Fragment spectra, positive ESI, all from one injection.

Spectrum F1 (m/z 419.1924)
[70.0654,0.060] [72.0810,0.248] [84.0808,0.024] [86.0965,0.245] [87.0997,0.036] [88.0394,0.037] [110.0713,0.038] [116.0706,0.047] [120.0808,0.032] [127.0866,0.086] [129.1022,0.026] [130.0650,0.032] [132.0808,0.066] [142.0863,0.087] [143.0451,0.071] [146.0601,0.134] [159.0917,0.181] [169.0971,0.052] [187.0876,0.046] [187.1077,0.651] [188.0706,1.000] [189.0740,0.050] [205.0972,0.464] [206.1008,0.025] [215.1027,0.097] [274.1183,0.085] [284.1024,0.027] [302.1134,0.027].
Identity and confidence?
Peaks explained: 205.0972 C11H13N2O2+, 188.0706 C11H10NO2+, 187.1077 C8H15N2O3+, 72.0810 C4H10N+. [M+H]+ of C20H26N4O6; a weak lead is CC(C)C(NC(=O)C(N)CC(=O)O)C(=O)NC(Cc1c[nH]c2ccccc12)C(=O)O or something close to it. Class: Polypeptides. (p = 0.68). RT = 118 s.
Candidates for C20H26N4O6 [M+H]+, with the chance of each: CC(C)C(NC(=O)C(N)CC(=O)O)C(=O)NC(Cc1c[nH]c2ccccc12)C(=O)O (68%) | something else (32%)

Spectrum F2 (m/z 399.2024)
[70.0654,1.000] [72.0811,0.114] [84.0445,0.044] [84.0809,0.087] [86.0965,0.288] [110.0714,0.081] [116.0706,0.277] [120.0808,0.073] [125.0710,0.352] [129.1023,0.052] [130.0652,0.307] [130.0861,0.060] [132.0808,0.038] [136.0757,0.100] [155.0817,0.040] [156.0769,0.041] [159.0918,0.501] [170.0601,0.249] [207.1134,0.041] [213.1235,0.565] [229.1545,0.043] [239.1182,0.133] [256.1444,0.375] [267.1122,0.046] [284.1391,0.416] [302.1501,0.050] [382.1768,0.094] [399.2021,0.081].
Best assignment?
Main product ions: 213.1235 C10H17N2O3+, 159.0918 C10H11N2+, 70.0654 C4H8N+. [M+H]+ of C21H26N4O4; probably NC(Cc1c[nH]c2ccccc12)C(=O)N1CCCC1C(=O)N1CCCC1C(=O)O or a near isomer. Class: Polypeptides. (p = 0.74). RT = 119 s.
Candidates for C21H26N4O4 [M+H]+, with the chance of each: NC(Cc1c[nH]c2ccccc12)C(=O)N1CCCC1C(=O)N1CCCC1C(=O)O (74%) | something else (26%)

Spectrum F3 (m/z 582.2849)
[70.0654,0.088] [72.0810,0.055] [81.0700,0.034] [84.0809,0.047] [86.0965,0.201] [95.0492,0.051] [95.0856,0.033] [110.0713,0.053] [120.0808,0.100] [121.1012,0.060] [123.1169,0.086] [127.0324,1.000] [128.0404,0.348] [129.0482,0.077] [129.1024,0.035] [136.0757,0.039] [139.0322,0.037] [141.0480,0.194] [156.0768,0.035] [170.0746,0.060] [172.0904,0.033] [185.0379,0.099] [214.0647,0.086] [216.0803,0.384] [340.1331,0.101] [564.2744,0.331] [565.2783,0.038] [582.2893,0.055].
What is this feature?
Precursor loses H2O to 564.2744. Fragments with one fitting formula: 120.0808 C8H10N+, 86.0965 C5H12N+, 70.0654 C4H8N+. Candidate ion formulas, none certain: C28H44N3O8S+ 0.13. RT = 123 s

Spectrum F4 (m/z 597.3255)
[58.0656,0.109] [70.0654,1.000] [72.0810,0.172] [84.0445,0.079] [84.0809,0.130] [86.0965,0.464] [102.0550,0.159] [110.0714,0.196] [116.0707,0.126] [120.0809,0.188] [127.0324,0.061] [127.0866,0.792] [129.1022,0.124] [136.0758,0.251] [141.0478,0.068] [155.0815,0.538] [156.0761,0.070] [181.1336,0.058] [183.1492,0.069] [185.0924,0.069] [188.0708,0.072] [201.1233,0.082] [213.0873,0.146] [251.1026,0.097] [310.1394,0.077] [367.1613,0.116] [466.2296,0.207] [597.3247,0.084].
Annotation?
Fragments with one fitting formula: 155.0815 C7H11N2O2+, 127.0866 C6H11N2O+, 70.0654 C4H8N+. RT = 124 s

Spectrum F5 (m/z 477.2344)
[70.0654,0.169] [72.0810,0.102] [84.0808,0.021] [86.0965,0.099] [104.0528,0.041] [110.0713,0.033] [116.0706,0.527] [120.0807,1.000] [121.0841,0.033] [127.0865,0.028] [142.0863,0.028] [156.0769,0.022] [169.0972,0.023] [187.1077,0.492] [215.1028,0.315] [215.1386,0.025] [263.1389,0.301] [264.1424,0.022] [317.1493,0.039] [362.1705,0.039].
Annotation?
Main product ions: 215.1028 C9H15N2O4+, 187.1077 C8H15N2O3+, 120.0807 C8H10N+, 116.0706 C5H10NO2+. C23H33N4O7+; most likely C23H32N4O7 as [M+H]+. No structure assigned. (p = 0.80). RT = 124 s.
Candidates for C23H32N4O7 [M+H]+, with the chance of each: CC(C)C(NC(=O)C(N)CC(=O)O)C(=O)NC(Cc1ccccc1)C(=O)N1CCCC1C(=O)O (in silico) (11%) | CC(C)C(N)C(=O)NC(CC(=O)O)C(=O)NC(Cc1ccccc1)C(=O)N1CCCC1C(=O)O (in silico) (3%) | something else (86%)

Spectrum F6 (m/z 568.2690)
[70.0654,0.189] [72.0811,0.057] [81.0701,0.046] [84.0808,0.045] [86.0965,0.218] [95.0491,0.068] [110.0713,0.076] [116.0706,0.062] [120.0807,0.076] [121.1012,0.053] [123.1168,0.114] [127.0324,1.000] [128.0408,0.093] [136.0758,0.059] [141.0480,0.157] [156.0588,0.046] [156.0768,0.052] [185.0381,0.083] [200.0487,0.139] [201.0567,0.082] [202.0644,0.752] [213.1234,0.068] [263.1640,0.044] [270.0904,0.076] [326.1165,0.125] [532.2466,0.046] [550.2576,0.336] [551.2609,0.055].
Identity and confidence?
Precursor loses H2O to 550.2576. Fragments with one fitting formula: 123.1168 C9H15+, 86.0965 C5H12N+, 70.0654 C4H8N+. Candidate ion formulas, none certain: C27H42N3O8S+ 0.16. RT = 125 s

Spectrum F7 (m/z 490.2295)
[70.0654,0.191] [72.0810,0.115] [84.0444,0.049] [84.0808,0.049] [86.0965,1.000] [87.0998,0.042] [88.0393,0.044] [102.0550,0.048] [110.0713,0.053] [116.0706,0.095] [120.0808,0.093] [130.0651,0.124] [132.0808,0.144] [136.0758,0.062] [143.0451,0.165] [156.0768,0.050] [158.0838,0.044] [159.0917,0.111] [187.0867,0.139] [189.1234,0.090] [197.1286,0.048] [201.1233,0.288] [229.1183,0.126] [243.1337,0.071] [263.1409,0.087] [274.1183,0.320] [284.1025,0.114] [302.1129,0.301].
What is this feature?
Peaks explained: 302.1129 C15H16N3O4+, 274.1183 C14H16N3O3+, 201.1233 C9H17N2O3+, 86.0965 C5H12N+. C23H32N5O7+; most likely C23H31N5O7 as [M+H]+. No structure assigned. (p = 0.78). RT = 126 s

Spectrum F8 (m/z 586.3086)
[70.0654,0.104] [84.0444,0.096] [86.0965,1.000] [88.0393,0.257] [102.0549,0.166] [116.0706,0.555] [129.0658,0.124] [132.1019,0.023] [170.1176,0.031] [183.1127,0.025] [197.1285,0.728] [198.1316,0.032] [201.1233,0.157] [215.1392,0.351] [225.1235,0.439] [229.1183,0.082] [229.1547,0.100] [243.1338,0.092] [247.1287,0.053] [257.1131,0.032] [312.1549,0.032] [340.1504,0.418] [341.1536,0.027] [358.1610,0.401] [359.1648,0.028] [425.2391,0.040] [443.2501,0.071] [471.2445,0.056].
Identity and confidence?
Fragments with one fitting formula: 116.0706 C5H10NO2+, 88.0393 C3H6NO2+, 86.0965 C5H12N+. Candidate ion formulas, none certain: C26H44N5O10+ 0.08. RT = 129 s

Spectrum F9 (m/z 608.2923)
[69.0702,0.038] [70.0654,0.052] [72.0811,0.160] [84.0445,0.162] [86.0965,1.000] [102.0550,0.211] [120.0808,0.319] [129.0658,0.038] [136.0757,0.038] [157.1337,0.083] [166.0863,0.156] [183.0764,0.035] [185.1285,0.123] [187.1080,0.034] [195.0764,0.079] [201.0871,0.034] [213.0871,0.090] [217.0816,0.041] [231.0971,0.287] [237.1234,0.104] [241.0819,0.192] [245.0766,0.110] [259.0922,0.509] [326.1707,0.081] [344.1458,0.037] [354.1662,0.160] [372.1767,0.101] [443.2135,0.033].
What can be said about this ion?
Fragment formulas: 259.0922 C10H15N2O6+, 120.0808 C8H10N+, 86.0965 C5H12N+. C28H42N5O10+; most likely C28H41N5O10 as [M+H]+. No structure assigned. (p = 0.78). RT = 130 s.
Candidates for C28H41N5O10 [M+H]+, with the chance of each: CC(C)CC(N)C(=O)NC(C)C(=O)NC(CCC(=O)O)C(=O)NC(CCC(=O)O)C(=O)NC(Cc1ccccc1)C(=O)O (in silico) (9%) | CCC(C)C(NC(=O)C(CCC(=O)O)NC(=O)CCC(N)C(=O)O)C(=O)NC(Cc1ccccc1)C(=O)NC(C)C(=O)O (in silico) (4%) | something else (87%)

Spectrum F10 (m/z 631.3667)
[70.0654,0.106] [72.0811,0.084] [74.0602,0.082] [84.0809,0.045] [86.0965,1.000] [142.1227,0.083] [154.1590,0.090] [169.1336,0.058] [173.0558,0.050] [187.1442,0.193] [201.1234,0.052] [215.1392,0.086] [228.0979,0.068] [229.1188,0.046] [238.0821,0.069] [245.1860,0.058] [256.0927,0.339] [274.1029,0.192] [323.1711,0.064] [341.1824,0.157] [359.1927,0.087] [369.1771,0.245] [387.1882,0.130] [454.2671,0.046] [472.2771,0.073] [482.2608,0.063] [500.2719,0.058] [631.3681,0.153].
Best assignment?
Fragments with one fitting formula: 154.1590 C10H20N+, 86.0965 C5H12N+, 70.0654 C4H8N+. RT = 132 s

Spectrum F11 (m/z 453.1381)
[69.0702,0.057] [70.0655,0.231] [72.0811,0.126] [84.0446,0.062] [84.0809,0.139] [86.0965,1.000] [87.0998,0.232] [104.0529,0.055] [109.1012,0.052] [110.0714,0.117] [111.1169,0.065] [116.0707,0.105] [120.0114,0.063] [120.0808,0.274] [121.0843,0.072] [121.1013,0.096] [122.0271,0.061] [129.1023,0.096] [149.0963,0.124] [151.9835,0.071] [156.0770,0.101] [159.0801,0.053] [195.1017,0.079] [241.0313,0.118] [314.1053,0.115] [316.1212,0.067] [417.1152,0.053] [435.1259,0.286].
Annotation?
Fragments with one fitting formula: 120.0808 C8H10N+, 86.0965 C5H12N+, 70.0655 C4H8N+. RT = 132 s

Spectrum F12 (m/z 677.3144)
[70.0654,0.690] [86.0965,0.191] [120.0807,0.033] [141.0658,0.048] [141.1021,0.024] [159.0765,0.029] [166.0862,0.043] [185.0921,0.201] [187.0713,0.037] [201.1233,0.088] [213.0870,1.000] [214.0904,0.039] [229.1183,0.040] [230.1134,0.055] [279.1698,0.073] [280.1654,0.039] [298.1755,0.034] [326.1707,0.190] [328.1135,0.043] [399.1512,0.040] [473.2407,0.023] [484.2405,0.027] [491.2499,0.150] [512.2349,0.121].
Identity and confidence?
Fragments with one fitting formula: 86.0965 C5H12N+, 70.0654 C4H8N+. RT = 133 s

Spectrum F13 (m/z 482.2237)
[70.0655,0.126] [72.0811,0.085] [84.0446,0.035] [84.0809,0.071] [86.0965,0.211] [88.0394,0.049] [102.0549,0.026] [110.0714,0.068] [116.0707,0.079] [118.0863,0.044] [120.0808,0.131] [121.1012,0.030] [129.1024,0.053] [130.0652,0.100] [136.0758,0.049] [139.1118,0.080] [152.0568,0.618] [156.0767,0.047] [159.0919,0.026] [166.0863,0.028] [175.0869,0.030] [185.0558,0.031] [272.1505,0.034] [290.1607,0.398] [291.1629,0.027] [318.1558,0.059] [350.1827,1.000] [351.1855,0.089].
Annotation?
Precursor loses C5H8O4 to 350.1827. Fragments with one fitting formula: 120.0808 C8H10N+, 86.0965 C5H12N+, 70.0655 C4H8N+. Candidate ion formulas, none certain: C21H32N5O8+ 0.08. RT = 134 s

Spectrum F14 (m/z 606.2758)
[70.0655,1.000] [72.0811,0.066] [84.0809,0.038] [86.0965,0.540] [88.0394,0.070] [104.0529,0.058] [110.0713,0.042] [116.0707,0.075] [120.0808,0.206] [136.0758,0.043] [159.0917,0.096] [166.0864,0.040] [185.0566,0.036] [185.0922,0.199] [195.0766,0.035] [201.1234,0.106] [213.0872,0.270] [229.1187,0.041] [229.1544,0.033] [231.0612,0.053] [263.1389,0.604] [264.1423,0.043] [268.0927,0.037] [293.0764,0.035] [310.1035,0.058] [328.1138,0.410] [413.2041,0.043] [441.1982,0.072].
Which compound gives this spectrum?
C28H40N5O10+; most likely C28H39N5O10 as [M+H]+. No structure assigned. (p = 0.80). RT = 135 s.
Candidates for C28H39N5O10 [M+H]+, with the chance of each: CCC(C)C(NC(=O)C(CC(=O)O)NC(=O)C(N)CC(=O)O)C(=O)N1CCCC1C(=O)NC(Cc1ccccc1)C(=O)O (32%) | CCC(C)C(N)C(=O)NC(CC(=O)O)C(=O)NC(Cc1ccccc1)C(=O)N1CCCC1C(=O)NC(CC(=O)O)C(=O)O (in silico) (7%) | something else (61%)

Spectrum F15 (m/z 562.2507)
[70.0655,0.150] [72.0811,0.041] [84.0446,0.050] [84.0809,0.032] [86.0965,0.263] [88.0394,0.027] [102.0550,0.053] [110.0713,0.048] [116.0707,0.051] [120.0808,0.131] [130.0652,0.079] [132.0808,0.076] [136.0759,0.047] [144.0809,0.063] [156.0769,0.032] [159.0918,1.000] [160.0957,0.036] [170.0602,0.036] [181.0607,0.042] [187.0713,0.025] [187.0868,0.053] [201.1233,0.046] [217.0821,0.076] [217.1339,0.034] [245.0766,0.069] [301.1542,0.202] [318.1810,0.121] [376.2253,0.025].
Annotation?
Assigned ions: 301.1542 C17H21N2O3+, 159.0918 C10H11N2+, 86.0965 C5H12N+. C26H36N5O9+; most likely C26H35N5O9 as [M+H]+. No structure assigned. (p = 0.76). RT = 136 s

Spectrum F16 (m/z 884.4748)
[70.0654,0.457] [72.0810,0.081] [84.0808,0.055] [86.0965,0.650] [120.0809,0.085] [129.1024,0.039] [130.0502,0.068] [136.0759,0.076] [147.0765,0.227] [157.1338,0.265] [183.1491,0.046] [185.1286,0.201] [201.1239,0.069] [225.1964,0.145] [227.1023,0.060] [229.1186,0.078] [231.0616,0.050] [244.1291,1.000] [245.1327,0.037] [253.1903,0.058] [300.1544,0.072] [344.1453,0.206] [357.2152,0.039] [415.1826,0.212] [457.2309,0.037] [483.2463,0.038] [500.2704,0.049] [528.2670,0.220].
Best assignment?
Fragments with one fitting formula: 157.1338 C8H17N2O+, 86.0965 C5H12N+, 70.0654 C4H8N+. RT = 136 s

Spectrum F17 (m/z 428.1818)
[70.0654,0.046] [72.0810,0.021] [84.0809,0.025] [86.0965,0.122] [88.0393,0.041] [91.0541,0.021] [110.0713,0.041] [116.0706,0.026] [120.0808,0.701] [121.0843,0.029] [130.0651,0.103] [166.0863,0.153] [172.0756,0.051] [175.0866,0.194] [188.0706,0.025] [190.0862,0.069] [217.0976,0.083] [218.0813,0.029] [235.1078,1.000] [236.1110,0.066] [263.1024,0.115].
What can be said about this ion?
Fragments: 235.1078 C12H15N2O3+, 120.0808 C8H10N+. [M+H]+ of C22H25N3O6; probably Asp-Phe-Phe, NC(CC(=O)O)C(=O)NC(Cc1ccccc1)C(=O)NC(Cc1ccccc1)C(=O)O or a near isomer. Class: Polypeptides. (p = 0.74). RT = 137 s.
Candidates for C22H25N3O6 [M+H]+, with the chance of each: Asp-Phe-Phe, NC(CC(=O)O)C(=O)NC(Cc1ccccc1)C(=O)NC(Cc1ccccc1)C(=O)O (74%) | something else (26%)

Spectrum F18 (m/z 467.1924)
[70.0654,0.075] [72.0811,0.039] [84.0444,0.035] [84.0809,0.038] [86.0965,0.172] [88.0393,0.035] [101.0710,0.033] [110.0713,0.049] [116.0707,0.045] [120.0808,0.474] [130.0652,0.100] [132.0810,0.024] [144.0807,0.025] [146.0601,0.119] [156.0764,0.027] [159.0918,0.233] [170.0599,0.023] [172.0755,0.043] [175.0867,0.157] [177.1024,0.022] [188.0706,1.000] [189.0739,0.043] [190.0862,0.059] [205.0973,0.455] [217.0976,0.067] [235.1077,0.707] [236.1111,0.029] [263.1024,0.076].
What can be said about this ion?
Fragments: 235.1077 C12H15N2O3+, 188.0706 C11H10NO2+. [M+H]+ of C24H26N4O6; a weak lead is NC(CC(=O)O)C(=O)NC(Cc1ccccc1)C(=O)NC(Cc1c[nH]c2ccccc12)C(=O)O or something close to it. Class: Polypeptides. (p = 0.52). RT = 140 s.
Candidates for C24H26N4O6 [M+H]+, with the chance of each: NC(CC(=O)O)C(=O)NC(Cc1ccccc1)C(=O)NC(Cc1c[nH]c2ccccc12)C(=O)O (39%) | NC(Cc1ccccc1)C(=O)NC(CC(=O)O)C(=O)NC(Cc1c[nH]c2ccccc12)C(=O)O (15%) | something else (46%)

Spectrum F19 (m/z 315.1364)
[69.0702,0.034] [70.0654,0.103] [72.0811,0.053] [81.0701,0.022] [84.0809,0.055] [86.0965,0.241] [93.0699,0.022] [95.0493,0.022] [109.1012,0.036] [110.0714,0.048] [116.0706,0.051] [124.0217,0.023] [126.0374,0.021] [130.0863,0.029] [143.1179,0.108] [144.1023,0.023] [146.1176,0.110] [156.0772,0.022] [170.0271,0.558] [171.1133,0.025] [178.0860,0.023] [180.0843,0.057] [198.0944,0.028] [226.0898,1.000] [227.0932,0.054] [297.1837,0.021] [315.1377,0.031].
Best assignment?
Candidate ion formulas, none certain: C14H23N2O4S+ 0.51. If right, neutral C14H22N2O4S, [M+H]+. Under C14H23N2O4S+: assigned ions: 226.0898 C11H16NO2S+, 170.0271 C7H8NO2S+. RT = 141 s

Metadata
Source given for the study: environmental samples
Mass spectrometer: Q Exactive
Preparation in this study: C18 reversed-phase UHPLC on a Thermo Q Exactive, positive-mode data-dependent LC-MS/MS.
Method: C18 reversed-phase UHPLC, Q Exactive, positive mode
Data set: EMP 500 Metabolomics
